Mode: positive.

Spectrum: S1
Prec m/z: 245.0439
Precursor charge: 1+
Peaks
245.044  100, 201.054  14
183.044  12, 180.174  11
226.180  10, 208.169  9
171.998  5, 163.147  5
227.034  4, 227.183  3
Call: Likely Urolithin C, O=c1oc2cc(O)ccc2c2cc(O)c(O)cc12 or a close isomer (C13H8O5, [M+H]+). RT = 601 s

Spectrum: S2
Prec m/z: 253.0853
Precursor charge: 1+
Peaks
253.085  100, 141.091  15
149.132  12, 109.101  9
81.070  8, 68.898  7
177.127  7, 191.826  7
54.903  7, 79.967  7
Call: The ion is C16H13O3+. This scan alone may not settle the call. RT = 631 s

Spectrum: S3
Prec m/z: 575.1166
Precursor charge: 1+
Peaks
405.060  100 <C22H13O8+>, 269.044  94 <C15H9O5+>
255.028  86, 231.065  73 <C13H11O4+>
273.039  58 <C14H9O6+>, 123.044  53 <C7H7O2+>
303.049  53 <C15H11O7+>, 315.049  32 <C16H11O7+>
435.071  27 <C23H15O9+>, 137.023  22 <C7H5O3+>
Call: [M+H]+ of C30H22O12; a weak lead is Fisetinidol-(4alpha->2')-robinetin, O=c1c(O)c(-c2cc(O)c(O)c(O)c2C2c3ccc(O)cc3OC(c3ccc(O)c(O)c3)C2O)oc2cc(O)ccc12 or something close to it. RT = 597 s.
Chance of each structure for C30H22O12 [M+H]+: Fisetinidol-(4alpha->2')-robinetin, O=c1c(O)c(-c2cc(O)c(O)c(O)c2C2c3ccc(O)cc3OC(c3ccc(O)c(O)c3)C2O)oc2cc(O)ccc12 (0.12); none of these (0.88)

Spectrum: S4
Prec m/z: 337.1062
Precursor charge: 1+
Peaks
337.106  100 <C20H17O5+ precursor>, 137.060  24 <C8H9O2+>
227.070  9 <C14H11O3+>, 213.056  5
88.082  4, 81.872  4
102.929  4, 106.029  4
Call: Best ion formula, uncertain: C20H17O5+. RT = 593 s

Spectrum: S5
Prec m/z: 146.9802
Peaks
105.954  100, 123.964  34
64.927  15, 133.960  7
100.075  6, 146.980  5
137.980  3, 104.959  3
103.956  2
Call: Likely inorganic or metal-containing ion. This scan alone may not settle the call. RT = 638 s

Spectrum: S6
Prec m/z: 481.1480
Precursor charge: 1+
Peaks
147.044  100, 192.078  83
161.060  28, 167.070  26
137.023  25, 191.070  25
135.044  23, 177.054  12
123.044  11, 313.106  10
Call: Ranked ion formulas (unconfirmed): C26H25O9+, score 0.82. Under C26H25O9+: fragments: 313.106 C18H17O5+, 191.070 C11H11O3+, 177.054 C10H9O3+, 167.070 C9H11O3+, 161.060 C10H9O2+, 147.044 C9H7O2+, 137.023 C7H5O3+, 135.044 C8H7O2+, 123.044 C7H7O2+. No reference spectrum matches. RT = 602 s

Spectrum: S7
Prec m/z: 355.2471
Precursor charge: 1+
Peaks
161.096  100 <C11H13O+>, 249.184  79 <C16H25O2+>
177.127  58 <C12H17O+>, 177.091  41 <C11H13O2+>
109.101  41 <C8H13+>, 176.120  36 <C12H16O+•>
67.054  32 <C5H7+>, 95.085  32 <C7H11+>
81.070  31 <C6H9+>, 93.070  28 <C7H9+>
Call: C20H35O5+; most likely C20H34O5 as [M+H]+. No structure assigned. RT = 622 s

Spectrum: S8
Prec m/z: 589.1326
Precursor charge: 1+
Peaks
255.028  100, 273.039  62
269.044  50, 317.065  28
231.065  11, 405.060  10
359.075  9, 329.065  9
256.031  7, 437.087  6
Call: Ranked ion formulas (unconfirmed): C31H25O12+, score 0.64. Top candidate: [M+H]+ of C31H24O12. Under C31H25O12+: main product ions: 437.087 C23H17O9+, 405.060 C22H13O8+, 359.075 C18H15O8+, 329.065 C17H13O7+, 317.065 C16H13O7+, 273.039 C14H9O6+, 269.044 C15H9O5+, 231.065 C13H11O4+. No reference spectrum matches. RT = 596 s

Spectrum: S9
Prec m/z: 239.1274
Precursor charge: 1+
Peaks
105.034  100 <C7H5O+>, 163.075  71 <C10H11O2+>
149.059  28 <C9H9O2+>, 59.049  25 <C3H7O+>
123.080  7 <C8H11O+>, 219.043  5
108.879  5, 52.919  4
57.019  4
Call: Best ion formula, uncertain: C13H19O4+. RT = 613 s

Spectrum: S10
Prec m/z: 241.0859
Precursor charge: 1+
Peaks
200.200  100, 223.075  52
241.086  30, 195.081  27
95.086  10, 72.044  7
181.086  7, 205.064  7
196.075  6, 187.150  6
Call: C15H13O3+; most likely C15H12O3 as [M+H]+. No structure assigned. RT = 617 s

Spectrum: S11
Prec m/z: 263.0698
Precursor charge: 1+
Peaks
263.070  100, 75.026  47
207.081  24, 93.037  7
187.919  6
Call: The ion is C17H11O3+. This scan alone may not settle the call. RT = 644 s

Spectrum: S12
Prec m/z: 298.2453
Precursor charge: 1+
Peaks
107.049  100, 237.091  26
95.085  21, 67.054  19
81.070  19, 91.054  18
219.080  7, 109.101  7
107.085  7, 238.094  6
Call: Best ion formula, uncertain: C18H33O3+. The selected precursor is its M+1 isotope peak. RT = 634 s

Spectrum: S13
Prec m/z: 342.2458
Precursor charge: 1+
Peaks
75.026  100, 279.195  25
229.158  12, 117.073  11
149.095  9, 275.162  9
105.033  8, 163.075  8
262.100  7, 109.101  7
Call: By mass alone: 109.101 C8H13+. Ranked ion formulas (unconfirmed): C19H36NO2S+, score 0.28. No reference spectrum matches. RT = 640 s

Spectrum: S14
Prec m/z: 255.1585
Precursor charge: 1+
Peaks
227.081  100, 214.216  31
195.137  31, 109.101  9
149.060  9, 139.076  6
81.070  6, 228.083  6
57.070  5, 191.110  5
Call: Best ion formula, uncertain: C14H23O4+. Another ion of the same compound would help confirm this. Some main peaks are unassigned, so the spectrum may be mixed. RT = 614 s

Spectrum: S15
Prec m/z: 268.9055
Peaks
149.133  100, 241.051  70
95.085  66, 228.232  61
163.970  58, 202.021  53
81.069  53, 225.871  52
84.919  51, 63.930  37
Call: Best ion formula, uncertain: C7H3BrNaO5+. RT = 599 s

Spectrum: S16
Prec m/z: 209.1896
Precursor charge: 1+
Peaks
168.078  100, 209.190  70 <C14H25O+ precursor>
153.127  45 <C10H17O+>, 95.085  42 <C7H11+>
194.093  37, 125.096  26 <C8H13O+>
59.049  24 <C3H7O+>, 135.117  23 <C10H15+>
109.101  21 <C8H13+>, 177.054  20
Call: C14H25O+; most likely C14H24O as [M+H]+. No structure assigned. RT = 628 s

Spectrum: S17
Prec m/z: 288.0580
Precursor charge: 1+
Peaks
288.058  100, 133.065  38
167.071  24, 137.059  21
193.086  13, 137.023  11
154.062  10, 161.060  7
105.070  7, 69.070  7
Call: By mass alone: 167.071 C9H11O3+, 69.070 C5H9+. No formula scored well. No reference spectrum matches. RT = 617 s

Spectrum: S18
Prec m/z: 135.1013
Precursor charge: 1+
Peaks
73.065  100 <C4H9O+>, 89.060  20 <C4H9O2+>
74.068  3, 117.091  2
59.049  2
Call: Likely 2-(2-Ethoxyethoxy)ethanol, CCOCCOCCO (C6H14O3, [M+H]+). Class: Organooxygen compounds. RT = 605 s.
Chance of each structure for C6H14O3 [M+H]+: 2-(2-Ethoxyethoxy)ethanol, CCOCCOCCO (0.80); none of these (0.20)

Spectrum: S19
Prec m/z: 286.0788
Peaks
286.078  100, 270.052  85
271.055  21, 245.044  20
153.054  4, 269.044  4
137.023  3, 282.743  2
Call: The ion is C16H13O5+. The selected precursor is its M+1 isotope peak. RT = 599 s

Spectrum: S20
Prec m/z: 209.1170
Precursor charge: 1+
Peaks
168.078  100 <C9H12O3+•>, 194.093  35 <C11H14O3+•>
153.055  15 <C8H9O3+>, 209.117  12 <C12H17O3+ precursor>
84.959  11, 191.069  10
59.049  8 <C3H7O+>, 169.081  8
181.086  8 <C10H13O3+>, 177.054  7
Call: [M+H]+ of C12H16O3; best candidate, uncertain: Elemicin, C=CCc1cc(OC)c(OC)c(OC)c1. Class: Phenol ethers. RT = 623 s.
Chance of each structure for C12H16O3 [M+H]+: Elemicin, C=CCc1cc(OC)c(OC)c(OC)c1 (0.50); gamma-Asarone, C=CCc1cc(OC)c(OC)cc1OC (0.27); none of these (0.23)

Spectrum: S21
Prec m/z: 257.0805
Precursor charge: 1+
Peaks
257.080  100 <C15H13O4+ precursor>, 137.023  54 <C7H5O3+>
147.044  30 <C9H7O2+>, 153.019  20 <C7H5O4+>
131.049  20 <C9H7O+>, 239.070  11 <C15H11O3+>
211.075  4 <C14H11O2+>, 186.810  3
165.959  3, 183.221  3
Call: [M+H]+ of C15H12O4; a weak lead is isoliquiritigenin, O=C(C=Cc1ccc(O)cc1)c1ccc(O)cc1O or something close to it. RT = 634 s.
Chance of each structure for C15H12O4 [M+H]+: isoliquiritigenin, O=C(C=Cc1ccc(O)cc1)c1ccc(O)cc1O (0.32); O=C1C(=C2C=CC(O)=CC2)COc2cc(O)ccc21 (0.09); Liquiritigenin, O=C1CC(c2ccc(O)cc2)Oc2cc(O)ccc21 (0.08); none of these (0.51)

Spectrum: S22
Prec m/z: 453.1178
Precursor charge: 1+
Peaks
215.033  100 <C12H7O4+>, 167.070  40 <C9H11O3+>
192.078  28 <C11H12O3+•>, 161.060  23 <C10H9O2+>
191.070  22 <C11H11O3+>, 243.030  18
245.044  11 <C13H9O5+>, 193.085  9 <C11H13O3+>
299.054  8 <C16H11O6+>, 285.039  7 <C15H9O6+>
Call: [M+H]+ of C24H20O9; a weak lead is COc1cc(C2Oc3c(O)cc4c(=O)c5ccccc5oc4c3OC2CO)cc(OC)c1O or something close to it. Class: Benzodioxanes. RT = 614 s.
Chance of each structure for C24H20O9 [M+H]+: COc1cc(C2Oc3c(O)cc4c(=O)c5ccccc5oc4c3OC2CO)cc(OC)c1O (0.18); none of these (0.82)

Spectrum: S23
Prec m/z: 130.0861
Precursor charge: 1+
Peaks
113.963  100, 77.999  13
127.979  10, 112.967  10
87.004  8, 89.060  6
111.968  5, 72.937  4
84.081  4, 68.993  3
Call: The ion is C6H12NO2+. Some main peaks are unassigned, so the spectrum may be mixed. RT = 634 s

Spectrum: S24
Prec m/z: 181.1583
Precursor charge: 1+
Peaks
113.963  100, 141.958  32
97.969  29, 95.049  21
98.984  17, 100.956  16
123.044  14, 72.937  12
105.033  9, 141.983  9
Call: The ion is C12H21O+. Another ion of the same compound would help confirm this. Some main peaks are unassigned, so the spectrum may be mixed. RT = 636 s

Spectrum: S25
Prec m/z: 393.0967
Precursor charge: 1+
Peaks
215.033  100 <C12H7O4+>, 375.084  66 <C22H15O6+>
393.097  16 <C22H17O7+ precursor>, 243.028  16 <C13H7O5+>
133.065  15 <C9H9O+>, 245.044  14 <C13H9O5+>
149.024  12 <C8H5O3+>, 363.085  11 <C21H15O6+>
182.026  8, 208.876  7
Call: Best ion formula, uncertain: C22H17O7+. RT = 612 s

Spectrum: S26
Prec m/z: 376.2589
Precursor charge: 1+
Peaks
376.258  100 <C21H34N3O3+ precursor>, 302.186  19 <C17H24N3O2+>
293.185  11 <C16H25N2O3+>, 209.129  6 <C11H17N2O2+>
292.200  4 <C16H26N3O2+>, 135.117  3 <C10H15+>
358.248  3 <C21H32N3O2+>, 57.070  2 <C4H9+>
75.026  1, 95.085  1 <C7H11+>
Call: Likely CC(C)(C)C(=O)Nc1cc(NC(=O)C(C)(C)C)cc(NC(=O)C(C)(C)C)c1 (C21H33N3O3, [M+H]+). Class: Benzene and substituted derivatives. RT = 625 s.
Chance of each structure for C21H33N3O3 [M+H]+: CC(C)(C)C(=O)Nc1cc(NC(=O)C(C)(C)C)cc(NC(=O)C(C)(C)C)c1 (0.75); none of these (0.25)

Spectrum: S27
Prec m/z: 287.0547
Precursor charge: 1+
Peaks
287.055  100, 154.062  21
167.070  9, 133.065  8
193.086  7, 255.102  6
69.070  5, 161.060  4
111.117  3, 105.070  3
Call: By mass alone: 69.070 C5H9+. No formula scored well. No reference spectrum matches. RT = 620 s

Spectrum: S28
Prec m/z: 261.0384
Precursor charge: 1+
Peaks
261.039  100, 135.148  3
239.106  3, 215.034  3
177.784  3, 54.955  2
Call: Best ion formula, uncertain: C13H9O6+. RT = 610 s

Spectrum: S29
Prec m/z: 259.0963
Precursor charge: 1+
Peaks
259.096  100 <C15H15O4+ precursor>, 227.070  10 <C14H11O3+>
229.050  5 <C13H9O4+>, 182.069  3
229.085  3 <C14H13O3+>, 95.085  3 <C7H11+>
62.016  2
Call: [M+H]+ of C15H14O4; best candidate, uncertain: Xanthoxyletin, COc1c2c(cc3oc(=O)ccc13)OC(C)(C)C=C2. RT = 639 s.
Chance of each structure for C15H14O4 [M+H]+: Xanthoxyletin, COc1c2c(cc3oc(=O)ccc13)OC(C)(C)C=C2 (0.53); 9-methoxy-8,8-dimethylpyrano[2,3-f]chromen-2-one, COC1=Cc2c(ccc3ccc(=O)oc23)OC1(C)C (0.04); none of these (0.43)

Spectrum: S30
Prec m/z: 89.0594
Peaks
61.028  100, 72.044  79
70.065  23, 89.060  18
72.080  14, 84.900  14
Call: Mass differences fit C2H4 to 61.028. By mass alone: 61.028 C2H5O2+. No formula scored well. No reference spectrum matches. RT = 597 s

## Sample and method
Listed for the study as a whole: Aspergillaceae sp., Meruliaceae sp.
Acquired on: Q Exactive Plus
Study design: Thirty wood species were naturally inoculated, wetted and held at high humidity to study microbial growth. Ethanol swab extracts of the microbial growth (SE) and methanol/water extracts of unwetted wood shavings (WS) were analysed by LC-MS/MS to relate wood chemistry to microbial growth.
Material: unwetted wood shavings
Extract: 50/50 methanol/water
Dataset: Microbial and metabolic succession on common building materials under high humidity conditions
